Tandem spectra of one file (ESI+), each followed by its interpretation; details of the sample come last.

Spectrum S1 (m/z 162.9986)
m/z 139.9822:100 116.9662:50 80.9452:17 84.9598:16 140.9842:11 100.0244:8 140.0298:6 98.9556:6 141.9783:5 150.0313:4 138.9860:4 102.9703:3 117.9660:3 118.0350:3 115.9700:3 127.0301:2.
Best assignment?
Reads as inorganic or metal-containing ion. Estimated probability 0.80. Observed at 2.1 min.

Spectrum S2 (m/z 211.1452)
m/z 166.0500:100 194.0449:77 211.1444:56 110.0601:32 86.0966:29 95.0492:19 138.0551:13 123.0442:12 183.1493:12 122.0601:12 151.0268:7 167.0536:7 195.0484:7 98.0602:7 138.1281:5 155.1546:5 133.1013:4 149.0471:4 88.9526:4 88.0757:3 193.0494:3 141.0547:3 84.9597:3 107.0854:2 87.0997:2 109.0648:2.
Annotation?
C11H19N2O2+; most likely C11H18N2O2 as [M+H]+. No structure assigned. Observed at 2.1 min.

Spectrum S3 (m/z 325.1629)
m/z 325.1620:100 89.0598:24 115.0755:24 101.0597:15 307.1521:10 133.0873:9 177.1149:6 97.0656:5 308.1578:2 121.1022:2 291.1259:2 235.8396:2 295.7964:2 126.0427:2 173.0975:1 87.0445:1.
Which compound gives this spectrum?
Tentative composition C15H26NaO6+. Estimated probability 0.65. Observed at 2.1 min.
Annotated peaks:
  87.0445: C4H7O2+
  89.0598: C4H9O2+
  97.0656: C6H9O+
  101.0597: C5H9O2+
  115.0755: C6H11O2+
  307.1521: C15H24NaO5+ loss of H2O
  325.1620: C15H26NaO6+ precursor

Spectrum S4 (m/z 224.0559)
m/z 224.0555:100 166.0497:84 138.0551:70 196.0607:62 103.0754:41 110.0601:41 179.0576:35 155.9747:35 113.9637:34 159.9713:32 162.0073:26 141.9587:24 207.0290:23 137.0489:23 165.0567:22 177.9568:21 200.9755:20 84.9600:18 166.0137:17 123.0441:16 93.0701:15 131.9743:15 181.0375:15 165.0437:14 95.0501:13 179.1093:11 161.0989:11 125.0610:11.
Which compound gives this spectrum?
Tentative composition C10H10NO5+. This scan alone may not settle the call. Observed at 2.1 min.

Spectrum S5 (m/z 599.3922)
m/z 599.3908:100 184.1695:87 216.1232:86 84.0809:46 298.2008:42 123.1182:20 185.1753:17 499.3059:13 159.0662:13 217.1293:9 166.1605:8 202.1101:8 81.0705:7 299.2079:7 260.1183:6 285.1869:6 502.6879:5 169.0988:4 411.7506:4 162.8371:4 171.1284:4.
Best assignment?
Tentative composition C31H55N2O9+. Estimated probability 0.67. Observed at 2.1 min.
Annotated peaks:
  81.0705: C6H9+
  84.0809: C5H10N+
  184.1695: C11H22NO+
  216.1232: C10H18NO4+
  298.2008: C16H28NO4+
  499.3059: C30H43O6+ loss of CH12N2O3
  599.3908: C31H55N2O9+ precursor

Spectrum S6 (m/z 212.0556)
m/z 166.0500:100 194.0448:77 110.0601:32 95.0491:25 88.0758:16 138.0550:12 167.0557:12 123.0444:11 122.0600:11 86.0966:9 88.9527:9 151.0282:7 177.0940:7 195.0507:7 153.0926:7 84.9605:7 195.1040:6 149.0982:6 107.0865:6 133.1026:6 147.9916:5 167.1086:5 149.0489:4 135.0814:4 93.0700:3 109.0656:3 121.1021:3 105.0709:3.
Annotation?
[M+H]+ of C9H9NO5; best candidate, uncertain: DIMBOA, COc1ccc2c(c1)OC(O)C(=O)N2O. Likely class: Benzoxazines. Estimated probability 0.68. Observed at 2.1 min.
Ranked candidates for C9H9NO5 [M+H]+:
  0.68 DIMBOA, COc1ccc2c(c1)OC(O)C(=O)N2O
  0.05 N-hydroxy-N-(2-hydroxy-4-methoxyphenyl)-2-oxoacetamide, COc1ccc(N(O)C(=O)C=O)c(O)c1
  0.04 4-hydroxy-7-methoxy-4-oxido-1,4-benzoxazin-4-ium-2-ol, COc1ccc2c(c1)OC(O)=C[N+]2([O-])O
  0.23 other
Annotated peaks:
  95.0491: C6H7O+ loss of C3H3NO4
  110.0601: C6H8NO+ loss of C3H2O4
  122.0600: C7H8NO+ loss of C2H2O4
  123.0444: C7H7O2+ loss of C2H3NO3
  138.0550: C7H8NO2+ loss of C2H2O3
  166.0500: C8H8NO3+ loss of CH2O2
  194.0448: C9H8NO4+ loss of H2O

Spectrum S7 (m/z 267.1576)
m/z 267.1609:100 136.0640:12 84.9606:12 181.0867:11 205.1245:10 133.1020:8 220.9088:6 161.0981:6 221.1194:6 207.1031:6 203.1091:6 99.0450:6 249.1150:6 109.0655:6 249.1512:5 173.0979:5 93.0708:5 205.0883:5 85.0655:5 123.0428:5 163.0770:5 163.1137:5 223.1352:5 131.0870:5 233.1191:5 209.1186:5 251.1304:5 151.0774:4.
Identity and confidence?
Tentative composition C15H23O4+. The call may need more than this one scan. Observed at 2.1 min.

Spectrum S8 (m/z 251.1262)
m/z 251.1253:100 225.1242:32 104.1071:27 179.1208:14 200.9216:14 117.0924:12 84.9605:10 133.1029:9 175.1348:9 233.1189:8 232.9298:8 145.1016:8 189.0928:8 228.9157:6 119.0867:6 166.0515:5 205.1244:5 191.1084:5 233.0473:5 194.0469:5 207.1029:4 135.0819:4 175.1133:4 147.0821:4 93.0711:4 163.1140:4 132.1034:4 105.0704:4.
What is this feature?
Fragments with one fitting formula: 145.1016 C11H13+, 104.1071 C5H14NO+. Commonly read as 104.1071 (choline), though other structures fit. Observed at 2.1 min.

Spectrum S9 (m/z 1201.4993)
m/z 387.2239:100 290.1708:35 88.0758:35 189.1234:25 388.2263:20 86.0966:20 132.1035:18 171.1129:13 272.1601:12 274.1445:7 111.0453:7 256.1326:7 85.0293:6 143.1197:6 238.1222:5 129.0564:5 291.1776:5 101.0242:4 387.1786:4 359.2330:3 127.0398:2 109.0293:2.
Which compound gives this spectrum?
Fragments with one fitting formula: 88.0758 C4H10NO+, 86.0966 C5H12N+, 85.0293 C4H5O2+. Commonly read as 86.0966 (leucine or isoleucine immonium), though other structures fit. Observed at 2.1 min.

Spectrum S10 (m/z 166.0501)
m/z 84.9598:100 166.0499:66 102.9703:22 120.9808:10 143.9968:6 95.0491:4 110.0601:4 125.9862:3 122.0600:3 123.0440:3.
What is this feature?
The ion is C8H8NO3+. May be an in-source fragment. Much of the strong signal is not assigned to this ion. Observed at 2.1 min.

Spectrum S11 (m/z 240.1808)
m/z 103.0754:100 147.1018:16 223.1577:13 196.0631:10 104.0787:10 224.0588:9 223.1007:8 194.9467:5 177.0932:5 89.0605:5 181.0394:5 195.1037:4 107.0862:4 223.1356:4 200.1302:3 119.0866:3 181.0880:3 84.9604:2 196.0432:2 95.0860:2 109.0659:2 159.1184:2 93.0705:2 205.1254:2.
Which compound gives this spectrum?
Likely Tetraglyme, COCCOCCOCCOCCOC (C10H22O5, [M+NH4]+). Likely class: Organooxygen compounds. Estimated probability 0.86. Observed at 2.1 min.
Ranked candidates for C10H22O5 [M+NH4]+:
  0.86 Tetraglyme, COCCOCCOCCOCCOC
  0.14 other
Annotated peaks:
  89.0605: C4H9O2+ (*COCCOC)
  103.0754: C5H11O2+ (*CCOCCOC)
  147.1018: C7H15O3+ (*CCOCCOCCOC)

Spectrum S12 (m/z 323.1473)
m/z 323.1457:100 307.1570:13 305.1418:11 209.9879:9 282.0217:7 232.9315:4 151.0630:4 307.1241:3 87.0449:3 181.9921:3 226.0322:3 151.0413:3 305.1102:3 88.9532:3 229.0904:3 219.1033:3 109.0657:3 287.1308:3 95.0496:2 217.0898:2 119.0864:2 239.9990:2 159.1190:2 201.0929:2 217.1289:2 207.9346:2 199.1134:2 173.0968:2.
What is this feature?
Tentative composition C15H24NaO6+. Observed at 2.1 min.

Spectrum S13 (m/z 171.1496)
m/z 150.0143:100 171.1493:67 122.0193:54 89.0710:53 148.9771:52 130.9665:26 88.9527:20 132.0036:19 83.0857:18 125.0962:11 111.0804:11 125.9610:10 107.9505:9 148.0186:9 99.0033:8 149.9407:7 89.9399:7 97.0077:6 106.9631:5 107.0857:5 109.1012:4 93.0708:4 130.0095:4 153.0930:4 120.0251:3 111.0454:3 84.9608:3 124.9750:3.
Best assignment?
Tentative composition C9H19N2O+. The call may need more than this one scan. Much of the strong signal is not assigned to this ion. Observed at 2.1 min.

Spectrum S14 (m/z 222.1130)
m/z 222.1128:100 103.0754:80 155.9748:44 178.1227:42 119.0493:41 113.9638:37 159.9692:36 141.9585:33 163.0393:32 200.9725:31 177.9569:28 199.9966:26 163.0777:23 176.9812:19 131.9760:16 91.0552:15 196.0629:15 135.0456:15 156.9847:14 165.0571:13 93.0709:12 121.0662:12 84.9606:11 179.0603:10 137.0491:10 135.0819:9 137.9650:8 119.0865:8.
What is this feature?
Tentative composition C12H16NO3+. Observed at 2.1 min.

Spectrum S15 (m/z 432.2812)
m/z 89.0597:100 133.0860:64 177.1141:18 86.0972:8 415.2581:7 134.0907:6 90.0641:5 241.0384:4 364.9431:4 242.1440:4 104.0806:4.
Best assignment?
Likely Nonaethylene glycol, OCCOCCOCCOCCOCCOCCOCCOCCOCCO (C18H38O10, [M+NH4]+). Likely class: Organooxygen compounds. Estimated probability 0.86. Observed at 2.2 min.
Ranked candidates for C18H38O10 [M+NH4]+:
  0.86 Nonaethylene glycol, OCCOCCOCCOCCOCCOCCOCCOCCOCCO
  0.14 other
Annotated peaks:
  89.0597: C4H9O2+ (*CCOCCO)
  133.0860: C6H13O3+ (*CCOCCOCCO)
  177.1141: C11H15NO+•

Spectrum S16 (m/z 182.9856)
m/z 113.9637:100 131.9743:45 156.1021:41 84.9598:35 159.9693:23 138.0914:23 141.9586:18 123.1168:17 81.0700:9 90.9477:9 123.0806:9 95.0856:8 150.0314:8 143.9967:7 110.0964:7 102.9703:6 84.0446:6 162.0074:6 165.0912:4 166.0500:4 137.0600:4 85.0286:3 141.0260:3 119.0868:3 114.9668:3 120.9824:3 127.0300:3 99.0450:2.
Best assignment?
Reads as inorganic or metal-containing ion. Estimated probability 0.80. Observed at 2.2 min.

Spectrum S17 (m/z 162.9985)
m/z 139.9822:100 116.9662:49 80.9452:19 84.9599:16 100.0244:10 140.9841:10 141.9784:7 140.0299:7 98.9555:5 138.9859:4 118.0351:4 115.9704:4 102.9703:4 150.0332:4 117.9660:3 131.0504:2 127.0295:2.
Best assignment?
Reads as inorganic or metal-containing ion. Estimated probability 0.80. Observed at 2.2 min.

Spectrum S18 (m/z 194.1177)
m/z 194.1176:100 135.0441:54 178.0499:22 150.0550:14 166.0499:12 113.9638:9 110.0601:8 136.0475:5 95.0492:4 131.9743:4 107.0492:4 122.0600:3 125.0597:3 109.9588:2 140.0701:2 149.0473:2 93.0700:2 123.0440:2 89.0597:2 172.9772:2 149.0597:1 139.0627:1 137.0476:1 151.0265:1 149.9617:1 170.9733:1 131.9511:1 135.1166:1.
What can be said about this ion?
C11H16NO2+; most likely C11H15NO2 as [M+H]+. No structure assigned. Estimated probability 0.73. Observed at 2.2 min.
Annotated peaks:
  95.0492: C6H7O+ loss of C5H9NO
  107.0492: C7H7O+ loss of C4H9NO
  110.0601: C6H8NO+ loss of C5H8O
  122.0600: C7H8NO+ loss of C4H8O
  125.0597: C7H9O2+ loss of C4H7N
  135.0441: C8H7O2+ loss of C3H9N
  150.0550: C8H8NO2+ loss of C3H8
  194.1176: C11H16NO2+ precursor

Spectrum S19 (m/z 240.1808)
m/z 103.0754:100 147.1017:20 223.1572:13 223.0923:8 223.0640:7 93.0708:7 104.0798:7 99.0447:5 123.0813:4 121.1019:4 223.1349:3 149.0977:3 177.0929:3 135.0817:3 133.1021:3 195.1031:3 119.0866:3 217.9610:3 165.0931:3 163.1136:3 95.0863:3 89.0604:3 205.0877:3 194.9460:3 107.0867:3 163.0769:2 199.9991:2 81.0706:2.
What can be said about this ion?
Likely Tetraglyme, COCCOCCOCCOCCOC (C10H22O5, [M+NH4]+). Likely class: Organooxygen compounds. Estimated probability 0.86. Observed at 2.2 min.
Ranked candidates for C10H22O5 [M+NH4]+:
  0.86 Tetraglyme, COCCOCCOCCOCCOC
  0.14 other
Annotated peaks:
  93.0708: C7H9+ loss of C3H17NO5
  99.0447: C5H7O2+ loss of C5H19NO3
  103.0754: C5H11O2+ (*CCOCCOC)
  121.1019: C9H13+ loss of CH13NO5
  123.0813: C8H11O+ loss of C2H15NO4
  147.1017: C7H15O3+ (*CCOCCOCCOC)

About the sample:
Species: Zea mays
Mass spectrometer: Q-Exactive
Study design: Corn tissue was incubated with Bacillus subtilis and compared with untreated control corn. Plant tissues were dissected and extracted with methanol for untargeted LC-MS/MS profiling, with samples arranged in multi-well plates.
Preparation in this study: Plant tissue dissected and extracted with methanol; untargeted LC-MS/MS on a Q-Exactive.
Material: corn plant tissue
Extract: methanol
Treatment: untreated control
Dataset: Corn-Bacillus Interaction V
Keywords: Metabolomics, LC-MS/MS, Corn, Plant Microbe interaction
